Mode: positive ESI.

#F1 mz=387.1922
55.054/5(C4H7+) 57.070/22(C4H9+) 71.049/19(C4H7O+) 83.049/23(C5H7O+) 95.049/7(C6H7O+) 101.060/6(C5H9O2+) 147.117/4(C11H15+) 175.015/100 227.046/4 231.079/6 275.067/8(C13H11N2O5+) 331.130/99(C17H19N2O5+) 387.193/31(C21H27N2O5+ (precursor))
ID: Tentative composition C21H27N2O5+. Confidence 0.75. Retention 7.3 min.

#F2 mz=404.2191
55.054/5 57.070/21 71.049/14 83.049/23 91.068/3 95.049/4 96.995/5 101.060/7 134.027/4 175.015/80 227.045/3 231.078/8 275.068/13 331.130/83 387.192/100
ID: Reads as metal adduct ion. Confidence 0.57. Retention 7.3 min.

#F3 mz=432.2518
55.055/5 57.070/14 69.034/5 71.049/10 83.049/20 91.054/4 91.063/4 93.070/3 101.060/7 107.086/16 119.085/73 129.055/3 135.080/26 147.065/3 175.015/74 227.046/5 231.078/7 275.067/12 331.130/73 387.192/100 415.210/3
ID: Low-mass fragments fit 135.080 C9H11O+, 119.085 C9H11+, 107.086 C8H11+, 101.060 C5H9O2+, 83.049 C5H7O+, 71.049 C4H7O+, 69.034 C4H5O+, 57.070 C4H9+, 55.055 C4H7+. Retention 7.3 min.

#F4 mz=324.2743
57.070/18(C4H9+) 59.049/100(C3H7O+) 115.112/16(C7H15O+) 117.091/4 173.153/18(C10H21O2+) 307.247/10(C16H35O5+)
ID: C16H38NO5+; most likely C16H34O5 as [M+NH4]+. No structure assigned. Likely class: Organooxygen compounds. Confidence 0.98. Retention 7.4 min.
Chance of each structure for C16H34O5 [M+NH4]+: CCCCOCC(C)OCC(C)OCC(C)OCC(C)O 30% | 3-[3-[3-(3-butoxypropoxy)propoxy]propoxy]propan-1-ol, CCCCOCCCOCCCOCCCOCCCO 21% | 2-[2-[2-(2-butoxypropoxy)propoxy]propoxy]propan-1-ol, CCCCOC(C)COC(C)COC(C)COC(C)CO 7% | not listed 42%

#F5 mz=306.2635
55.054/19(C4H7+) 73.065/100(C4H9O+) 145.122/20(C8H17O2+)
ID: Tentative composition C16H36NO4+. Confidence 0.66. Retention 7.4 min.

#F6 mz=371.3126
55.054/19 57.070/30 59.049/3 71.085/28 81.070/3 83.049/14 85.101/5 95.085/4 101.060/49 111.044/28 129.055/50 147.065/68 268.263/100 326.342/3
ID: Low-mass fragments fit 147.065 C6H11O4+, 129.055 C6H9O3+, 111.044 C6H7O2+, 101.060 C5H9O2+, 83.049 C5H7O+, 71.085 C5H11+, 57.070 C4H9+, 55.054 C4H7+. Retention 7.4 min.

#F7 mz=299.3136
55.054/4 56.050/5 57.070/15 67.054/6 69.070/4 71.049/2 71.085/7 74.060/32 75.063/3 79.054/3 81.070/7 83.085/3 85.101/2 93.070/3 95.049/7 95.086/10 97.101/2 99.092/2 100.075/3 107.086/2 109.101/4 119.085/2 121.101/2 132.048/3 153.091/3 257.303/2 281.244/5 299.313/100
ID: Tentative composition C19H40NO+. The selected precursor is its M+1 isotope peak. Confidence 0.86. Retention 7.4 min.

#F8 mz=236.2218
55.054/36(C4H7+) 56.050/4 57.070/75(C4H9+) 59.049/4 73.065/4(C4H9O+) 83.085/15(C6H11+) 89.060/100 101.096/60(C6H13O+) 104.070/11 105.073/4 107.070/26(C4H11O3+) 145.122/44 163.133/28(C8H19O3+) 219.195/61(C12H27O3+)
ID: Likely 1-[2-(2-butoxyethoxy)ethoxy]butane, CCCCOCCOCCOCCCC (C12H26O3, [M+NH4]+). Confidence 0.78. Retention 7.5 min.
Chance of each structure for C12H26O3 [M+NH4]+: 1-[2-(2-butoxyethoxy)ethoxy]butane, CCCCOCCOCCOCCCC 78% | not listed 22%

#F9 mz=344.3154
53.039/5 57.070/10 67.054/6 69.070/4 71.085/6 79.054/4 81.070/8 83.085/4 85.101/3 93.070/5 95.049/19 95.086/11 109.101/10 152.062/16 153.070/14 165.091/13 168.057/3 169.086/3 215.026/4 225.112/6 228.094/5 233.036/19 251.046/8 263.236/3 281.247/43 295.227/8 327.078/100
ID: Ion formula C20H42NO3+; adduct and structure open. This scan alone may not settle the call. Retention 7.5 min.

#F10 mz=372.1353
55.054/25(C4H7+) 57.070/50(C4H9+) 59.049/6(C3H7O+) 67.054/6(C5H7+) 69.070/10(C5H9+) 71.085/38(C5H11+) 74.097/5(C4H12N+) 81.070/9(C6H9+) 83.049/19(C5H7O+) 85.101/4 88.075/4 95.049/5(C6H7O+) 95.085/9(C7H11+) 101.060/75(C5H9O2+) 102.063/4 109.101/5(C8H13+) 111.044/43(C6H7O2+) 129.055/68(C6H9O3+) 130.058/5 147.065/100(C6H11O4+) 148.068/11 152.062/4 153.070/5(C12H9+) 228.095/3 233.036/10(C11H6FN2O3+) 268.262/4 283.263/77 327.077/39(C17H12FN2O4+)
ID: Tentative composition C19H19FN3O4+. Confidence 0.57. Retention 7.6 min.

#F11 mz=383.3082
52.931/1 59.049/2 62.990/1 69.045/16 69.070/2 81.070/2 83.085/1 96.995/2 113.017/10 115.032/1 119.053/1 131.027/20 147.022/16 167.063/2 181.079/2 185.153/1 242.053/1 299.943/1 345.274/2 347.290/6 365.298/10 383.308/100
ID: Neutral losses: H2O to 365.298. Low-mass fragments fit 83.085 C6H11+, 81.070 C6H9+, 69.070 C5H9+, 69.045 C3H5N2+, 59.049 C3H7O+. Retention 7.6 min.

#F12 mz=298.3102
55.055/1(C4H7+) 56.050/3(C3H6N+) 57.070/11(C4H9+) 67.054/1(C5H7+) 69.070/1 71.085/4(C5H11+) 74.060/25(C3H8NO+) 79.054/1 81.033/1 81.070/2(C6H9+) 85.101/2(C6H13+) 93.070/1(C7H9+) 95.049/6 95.085/2(C7H11+) 96.052/2 99.044/1 107.085/1 109.065/1 222.193/1 256.300/2(C17H38N+) 280.234/5 298.310/100(C19H40NO+ (precursor))
ID: C19H40NO+; most likely C19H39NO as [M+H]+. No structure assigned. Confidence 0.83. Retention 7.6 min.
Chance of each structure for C19H39NO [M+H]+: N-hexadecyl-N-methylacetamide, CCCCCCCCCCCCCCCCN(C)C(C)=O 10% | not listed 90%

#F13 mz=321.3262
57.070/4(C4H9+) 60.961/1 69.045/26(C3H5N2+) 71.086/1(C5H11+) 81.070/2(C6H9+) 82.052/4 83.060/1(C4H7N2+) 83.086/1(C6H11+) 90.991/1 93.070/1(C7H9+) 95.060/4(C5H7N2+) 95.085/1(C7H11+) 107.085/3(C8H11+) 109.101/3(C8H13+) 121.101/1(C9H13+) 123.117/1(C9H15+) 147.117/1(C11H15+) 149.133/4(C11H17+) 211.082/1 274.856/1 285.221/2 303.232/4 321.326/100(C21H41N2+ (precursor))
ID: Tentative composition C21H41N2+. Confidence 0.61. Retention 7.6 min.
Chance of each structure for C21H40N2 [M+H]+: 1-octadecylimidazole, CCCCCCCCCCCCCCCCCCn1ccnc1 11% | not listed 89%

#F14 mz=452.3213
55.054/18(C4H7+) 57.070/30(C4H9+) 67.054/6(C5H7+) 73.065/4(C4H9O+) 83.049/16(C5H7O+) 83.085/5(C6H11+) 89.060/100(C4H9O2+) 101.096/18(C6H13O+) 107.070/15(C4H11O3+) 111.044/26(C6H7O2+) 113.060/7(C6H9O2+) 127.075/5(C7H11O2+) 145.122/55(C8H17O2+) 149.024/3 155.070/81(C8H11O3+) 157.086/13(C8H13O3+) 163.133/66(C8H19O3+) 173.081/9(C8H13O4+) 217.107/30(C10H17O5+) 255.158/24 261.134/7 273.169/16 317.195/54 435.296/4
ID: Likely Bis[2-(2-butoxyethoxy)ethyl] hexandioate, CCCCOCCOCCOC(=O)CCCCC(=O)OCCOCCOCCCC (C22H42O8, [M+NH4]+). Confidence 0.71. Retention 7.7 min.
Chance of each structure for C22H42O8 [M+NH4]+: Bis[2-(2-butoxyethoxy)ethyl] hexandioate, CCCCOCCOCCOC(=O)CCCCC(=O)OCCOCCOCCCC 71% | bis[2-(2-butoxyethoxy)ethyl] 2-propylpropanedioate, CCCCOCCOCCOC(=O)C(CCC)C(=O)OCCOCCOCCCC 3% | not listed 26%

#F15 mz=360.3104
50.947/4 55.054/6(C4H7+) 57.070/12(C4H9+) 58.065/25(C3H8N+) 59.938/5 69.070/7(C5H9+) 81.033/10(C5H5O+) 81.070/17(C6H9+) 91.068/6 93.070/11(C7H9+) 95.049/8(C6H7O+) 95.085/14(C7H11+) 103.937/7 105.033/87(C7H5O+) 109.101/8(C8H13+) 163.075/100 163.821/6 191.180/5(C14H23+) 255.915/6 268.298/21 279.232/6(C18H31O2+) 346.016/7
ID: Ion formula C20H42NO4+; adduct and structure open. Another ion of the same compound would help confirm this. Confidence 0.90. Retention 7.7 min.

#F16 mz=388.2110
55.054/17(C4H7+) 57.070/26(C4H9+) 59.050/3 71.085/26(C5H11+) 83.049/15(C5H7O+) 95.086/5(C7H11+) 101.060/60(C5H9O2+) 105.033/6(C7H5O+) 111.044/32(C6H7O2+) 129.055/63(C6H9O3+) 147.065/100(C6H11O4+) 163.076/8(C10H11O2+) 241.180/8(C14H25O3+) 259.188/8 277.931/3
ID: Tentative composition C22H30NO5+. Confidence 0.73. Retention 7.7 min.

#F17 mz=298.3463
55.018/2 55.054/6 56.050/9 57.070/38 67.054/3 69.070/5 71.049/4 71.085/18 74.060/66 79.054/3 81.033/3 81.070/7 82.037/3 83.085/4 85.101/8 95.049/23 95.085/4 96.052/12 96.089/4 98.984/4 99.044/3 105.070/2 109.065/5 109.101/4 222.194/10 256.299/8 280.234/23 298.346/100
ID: Tentative composition C20H44N+. Retention 7.8 min.

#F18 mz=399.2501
55.054/12(C4H7+) 57.070/35(C4H9+) 58.065/4 71.085/7(C5H11+) 83.085/13(C6H11+) 85.101/6(C6H13+) 95.085/6(C7H11+) 98.984/6(H4O4P+) 101.096/17(C6H13O+) 109.101/3 143.010/4(C2H8O5P+) 199.073/35(C6H16O5P+) 296.294/100 299.161/22(C12H28O6P+) 399.250/6(C18H40O7P+ (precursor))
ID: Likely Tri(butoxyethyl)phosphate, CCCCOCCOP(=O)(OCCOCCCC)OCCOCCCC (C18H39O7P, [M+H]+). Likely class: Organic phosphoric acids and derivatives. Confidence 0.80. Retention 7.8 min.
Chance of each structure for C18H39O7P [M+H]+: Tri(butoxyethyl)phosphate, CCCCOCCOP(=O)(OCCOCCCC)OCCOCCCC 80% | tris[2-(2-methylpropoxy)ethyl] phosphate, CC(C)COCCOP(=O)(OCCOCC(C)C)OCCOCC(C)C 5% | not listed 15%

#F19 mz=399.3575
55.054/5(C4H7+) 57.070/24(C4H9+) 71.085/9(C5H11+) 83.086/7(C6H11+) 95.085/5(C7H11+) 98.984/4 101.096/7(C6H13O+) 199.073/13 296.294/100(C19H38NO+) 299.161/8
ID: Likely pendecamaine, CCCCCCCCCCCCCCCC(=O)NCCC[N+](C)(C)CC(=O)[O-] or a close isomer (C23H46N2O3, [M+H]+). Likely class: Carboxylic acids and derivatives. Confidence 0.80. Retention 7.9 min.
Chance of each structure for C23H46N2O3 [M+H]+: pendecamaine, CCCCCCCCCCCCCCCC(=O)NCCC[N+](C)(C)CC(=O)[O-] 80% | not listed 20%

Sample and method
Instrument: Q Exactive
Run type: blank
Title: BAAT knockout mouse metabolome
